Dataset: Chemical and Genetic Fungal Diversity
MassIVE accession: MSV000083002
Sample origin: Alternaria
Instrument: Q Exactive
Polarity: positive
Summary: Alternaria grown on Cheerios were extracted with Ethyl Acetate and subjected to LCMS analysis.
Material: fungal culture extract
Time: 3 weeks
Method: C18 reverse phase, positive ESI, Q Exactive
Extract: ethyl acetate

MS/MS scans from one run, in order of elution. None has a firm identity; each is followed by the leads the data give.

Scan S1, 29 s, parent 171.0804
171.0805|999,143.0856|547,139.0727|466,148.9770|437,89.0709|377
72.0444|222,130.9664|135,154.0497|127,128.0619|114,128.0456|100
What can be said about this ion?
Best ion formula, uncertain: C12H11O+.

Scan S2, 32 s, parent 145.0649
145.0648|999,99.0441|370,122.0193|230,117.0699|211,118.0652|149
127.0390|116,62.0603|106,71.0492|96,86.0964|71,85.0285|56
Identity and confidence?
Mass differences fit CO to 117.0699. Fragments with one fitting formula: 117.0699 C9H9+.

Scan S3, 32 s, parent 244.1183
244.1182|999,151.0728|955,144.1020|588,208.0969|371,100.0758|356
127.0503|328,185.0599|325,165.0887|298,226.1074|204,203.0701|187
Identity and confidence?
Best ion formula, uncertain: C11H18NO5+. Another ion of the same compound would help confirm this.
Assigned peaks: 100.0758 = C5H10NO+; 144.1020 = C7H14NO2+; 208.0969 = C11H14NO3+; 226.1074 = C11H16NO4+; 244.1182 = precursor

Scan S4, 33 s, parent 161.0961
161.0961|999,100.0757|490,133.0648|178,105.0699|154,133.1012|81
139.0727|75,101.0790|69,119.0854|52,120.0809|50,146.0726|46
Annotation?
Mass differences fit CO to 133.1012, C2H4 to 133.0648, C2H2O to 119.0854. Fragments with one fitting formula: 133.1012 C10H13+, 120.0809 C8H10N+, 119.0854 C9H11+, 105.0699 C8H9+.

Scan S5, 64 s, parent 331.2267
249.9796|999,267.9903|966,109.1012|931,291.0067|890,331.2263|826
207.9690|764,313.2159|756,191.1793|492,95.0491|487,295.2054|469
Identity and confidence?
Composition C21H31O3+; not identified further.
Assigned peaks: 95.0491 = C6H7O+; 109.1012 = C8H13+; 191.1793 = C14H23+; 295.2054 = C21H27O+; 313.2159 = C21H29O2+; 331.2263 = precursor

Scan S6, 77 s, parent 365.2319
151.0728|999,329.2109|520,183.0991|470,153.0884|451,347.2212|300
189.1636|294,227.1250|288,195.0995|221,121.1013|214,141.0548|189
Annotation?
Likely formula C21H32O5 ([M+H]+, ion C21H33O5+).
Assigned peaks: 141.0548 = C7H9O3+; 189.1636 = C14H21+; 329.2109 = C21H29O3+; 347.2212 = C21H31O4+

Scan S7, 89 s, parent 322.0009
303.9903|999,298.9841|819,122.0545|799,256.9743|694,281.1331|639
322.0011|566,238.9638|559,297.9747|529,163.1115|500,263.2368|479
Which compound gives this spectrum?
Best ion formula, uncertain: C13H11Cl2NNaO3+. Another ion of the same compound would help confirm this.

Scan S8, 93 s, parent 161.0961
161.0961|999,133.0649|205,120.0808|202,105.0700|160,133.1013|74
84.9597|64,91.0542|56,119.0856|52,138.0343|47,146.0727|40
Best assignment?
Mass differences fit CO to 133.1013, C2H4 to 133.0649, C2H2O to 119.0856. Fragments with one fitting formula: 133.1013 C10H13+, 120.0808 C8H10N+, 119.0856 C9H11+, 105.0700 C8H9+, 91.0542 C7H7+. Often a marker: 120.0808 (phenylalanine immonium), 91.0542 (benzyl or tropylium); isomers are possible.

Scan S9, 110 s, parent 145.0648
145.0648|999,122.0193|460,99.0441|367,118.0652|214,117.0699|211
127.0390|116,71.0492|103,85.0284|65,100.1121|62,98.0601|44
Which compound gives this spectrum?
Likely formula C10H8O ([M+H]+, ion C10H9O+).

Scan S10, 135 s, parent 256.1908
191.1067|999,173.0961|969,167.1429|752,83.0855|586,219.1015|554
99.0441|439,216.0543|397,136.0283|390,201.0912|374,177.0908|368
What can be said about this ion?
Best ion formula, uncertain: C14H26NO3+.

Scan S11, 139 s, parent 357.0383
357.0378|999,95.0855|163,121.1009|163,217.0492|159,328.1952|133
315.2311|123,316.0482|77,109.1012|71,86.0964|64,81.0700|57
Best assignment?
Fragments with one fitting formula: 109.1012 C8H13+, 95.0855 C7H11+, 86.0964 C5H12N+, 81.0700 C6H9+. Often a marker: 86.0964 (leucine or isoleucine immonium); isomers are possible.

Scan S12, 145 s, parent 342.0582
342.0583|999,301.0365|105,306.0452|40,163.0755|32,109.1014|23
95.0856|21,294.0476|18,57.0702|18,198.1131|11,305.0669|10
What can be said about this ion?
Composition C15H13NNaO7+; not identified further. Another ion of the same compound would help confirm this.

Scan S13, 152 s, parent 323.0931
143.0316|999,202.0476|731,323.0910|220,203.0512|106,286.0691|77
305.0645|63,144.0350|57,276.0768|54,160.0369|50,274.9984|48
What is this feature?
Likely formula C13H17NO7 ([M+Na]+, ion C13H17NNaO7+). What was isolated is the M+1 isotope of that ion.

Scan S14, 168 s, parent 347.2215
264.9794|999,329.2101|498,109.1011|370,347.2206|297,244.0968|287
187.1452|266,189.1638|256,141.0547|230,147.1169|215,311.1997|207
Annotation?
Composition C21H31O4+; not identified further.
Assigned peaks: 109.1011 = C8H13+; 141.0547 = C7H9O3+; 147.1169 = C11H15+; 189.1638 = C14H21+; 311.1997 = C21H27O2+; 329.2101 = C21H29O3+; 347.2206 = precursor
Ranked candidates for C21H32O5 [M+H-H2O]+: Tetrahydrocortisone, CC12CCC(O)CC1CCC1C2C(=O)CC2(C)C1CCC2(O)C(=O)CO: 0.26; something else: 0.74

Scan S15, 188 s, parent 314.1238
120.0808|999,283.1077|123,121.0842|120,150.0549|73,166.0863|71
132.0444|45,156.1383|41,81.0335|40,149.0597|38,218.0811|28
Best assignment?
Likely formula C14H19NO7 ([M+H]+, ion C14H20NO7+).
Assigned peaks: 120.0808 = C8H10N+; 132.0444 = C8H6NO+; 150.0549 = C8H8NO2+; 166.0863 = C9H12NO2+
Ranked candidates for C14H19NO7 [M+H]+: O=C(O)C(Cc1ccccc1)NC(=O)C(O)C(O)C(O)CO (in silico): 0.18; something else: 0.82

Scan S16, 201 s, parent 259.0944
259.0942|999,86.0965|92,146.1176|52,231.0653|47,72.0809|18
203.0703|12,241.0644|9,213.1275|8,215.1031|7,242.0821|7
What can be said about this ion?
Fragments with one fitting formula: 86.0965 C5H12N+, 72.0809 C4H10N+. Often a marker: 86.0965 (leucine or isoleucine immonium); isomers are possible.

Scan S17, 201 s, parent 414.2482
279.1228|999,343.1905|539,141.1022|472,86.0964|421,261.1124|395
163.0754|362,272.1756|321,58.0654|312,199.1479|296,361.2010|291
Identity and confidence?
Likely formula C21H35NO7 ([M+H]+, ion C21H36NO7+). This scan alone may not settle the call.
Assigned peaks: 58.0654 = C3H8N+; 86.0964 = C5H12N+; 163.0754 = C10H11O2+; 199.1479 = C15H19+; 343.1905 = C21H27O4+; 361.2010 = C21H29O5+

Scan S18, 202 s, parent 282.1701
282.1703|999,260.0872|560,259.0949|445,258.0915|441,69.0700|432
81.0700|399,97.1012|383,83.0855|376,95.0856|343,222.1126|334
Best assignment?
Best ion formula, uncertain: C15H24NO4+.
Assigned peaks: 69.0700 = C5H9+; 81.0700 = C6H9+; 83.0855 = C6H11+; 95.0856 = C7H11+; 97.1012 = C7H13+; 222.1126 = C12H16NO3+; 282.1703 = precursor

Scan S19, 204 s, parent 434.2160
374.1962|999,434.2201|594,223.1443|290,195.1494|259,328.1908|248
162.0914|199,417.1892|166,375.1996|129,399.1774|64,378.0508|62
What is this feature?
Mass differences fit NH3 to 417.1892.

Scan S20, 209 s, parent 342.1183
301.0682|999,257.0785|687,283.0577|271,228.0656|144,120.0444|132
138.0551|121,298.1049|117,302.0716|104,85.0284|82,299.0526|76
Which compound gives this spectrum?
Composition C15H20NO8+; not identified further. This scan alone may not settle the call. Some main peaks are unassigned, so the spectrum may be mixed.

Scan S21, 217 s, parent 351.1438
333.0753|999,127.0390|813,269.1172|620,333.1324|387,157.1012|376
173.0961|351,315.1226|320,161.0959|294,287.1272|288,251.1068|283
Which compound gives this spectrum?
Likely formula C18H22O7 ([M+H]+, ion C18H23O7+).
Assigned peaks: 127.0390 = C6H7O3+; 157.1012 = C12H13+; 161.0959 = C11H13O+; 173.0961 = C12H13O+; 251.1068 = C17H15O2+; 269.1172 = C17H17O3+; 287.1272 = C17H19O4+; 315.1226 = C18H19O5+; 333.1324 = C18H21O6+

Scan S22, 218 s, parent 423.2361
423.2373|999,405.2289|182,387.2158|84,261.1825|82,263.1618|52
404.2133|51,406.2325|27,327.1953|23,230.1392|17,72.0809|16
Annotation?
Likely formula C21H36O7 ([M+Na]+, ion C21H36NaO7+).

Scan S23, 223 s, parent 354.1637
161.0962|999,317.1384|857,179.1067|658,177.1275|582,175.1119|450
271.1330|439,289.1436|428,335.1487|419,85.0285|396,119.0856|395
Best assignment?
Fragments with one fitting formula: 119.0856 C9H11+, 85.0285 C4H5O2+.

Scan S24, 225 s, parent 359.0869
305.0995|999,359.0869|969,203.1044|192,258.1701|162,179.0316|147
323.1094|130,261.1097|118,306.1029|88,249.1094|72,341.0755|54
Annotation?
Mass differences fit HCl to 323.1094, H3PO4 to 261.1097.

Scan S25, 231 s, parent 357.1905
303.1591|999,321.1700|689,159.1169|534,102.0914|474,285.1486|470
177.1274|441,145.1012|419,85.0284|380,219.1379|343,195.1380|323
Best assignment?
Likely formula C18H28O7 ([M+H]+, ion C18H29O7+).
Assigned peaks: 85.0284 = C4H5O2+; 145.1012 = C11H13+; 159.1169 = C12H15+; 177.1274 = C12H17O+; 195.1380 = C12H19O2+; 219.1379 = C14H19O2+; 285.1486 = C18H21O3+; 303.1591 = C18H23O4+; 321.1700 = C18H25O5+

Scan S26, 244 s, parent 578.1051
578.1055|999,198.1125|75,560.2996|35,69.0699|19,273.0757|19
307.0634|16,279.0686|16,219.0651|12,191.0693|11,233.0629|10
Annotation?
Composition C30H21NNaO10+; not identified further. Another ion of the same compound would help confirm this.

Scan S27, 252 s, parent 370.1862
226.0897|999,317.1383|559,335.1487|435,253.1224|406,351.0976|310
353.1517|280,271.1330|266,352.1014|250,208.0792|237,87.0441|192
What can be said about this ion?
Likely formula C18H24O7 ([M+NH4]+, ion C18H28NO7+).

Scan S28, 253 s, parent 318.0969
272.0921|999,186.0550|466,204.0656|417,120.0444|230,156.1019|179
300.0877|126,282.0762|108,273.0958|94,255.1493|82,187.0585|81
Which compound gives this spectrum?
Likely formula C16H15NO6 ([M+H]+, ion C16H16NO6+). This scan alone may not settle the call.
Assigned peaks: 120.0444 = C7H6NO+; 186.0550 = C11H8NO2+; 204.0656 = C11H10NO3+; 272.0921 = C15H14NO4+; 282.0762 = C16H12NO4+; 300.0877 = C16H14NO5+

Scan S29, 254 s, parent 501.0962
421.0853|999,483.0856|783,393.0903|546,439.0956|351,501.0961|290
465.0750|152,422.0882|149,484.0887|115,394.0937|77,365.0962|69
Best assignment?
Ranked ion formulas (unconfirmed): C23H21N2O9S+ (score 0.75, explains 89%). Assuming C23H21N2O9S+: peaks explained: 483.0856 C23H19N2O8S+, 465.0750 C23H17N2O7S+, 439.0956 C22H19N2O6S+, 421.0853 C22H17N2O5S+, 393.0903 C21H17N2O4S+, 365.0962 C20H17N2O3S+. Mass differences fit H2O to 483.0856, 2 H2O to 465.0750.

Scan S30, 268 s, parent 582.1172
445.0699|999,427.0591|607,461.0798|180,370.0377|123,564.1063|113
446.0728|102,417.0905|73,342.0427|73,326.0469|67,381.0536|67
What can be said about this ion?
Best ion formula, uncertain: C27H24N3O10S+.
Assigned peaks: 342.0427 = C17H12NO5S+; 370.0377 = C18H12NO6S+; 381.0536 = C19H13N2O5S+; 417.0905 = C23H17N2O4S+; 427.0591 = C20H15N2O7S+; 445.0699 = C20H17N2O8S+; 461.0798 = C24H17N2O6S+; 564.1063 = C27H22N3O9S+
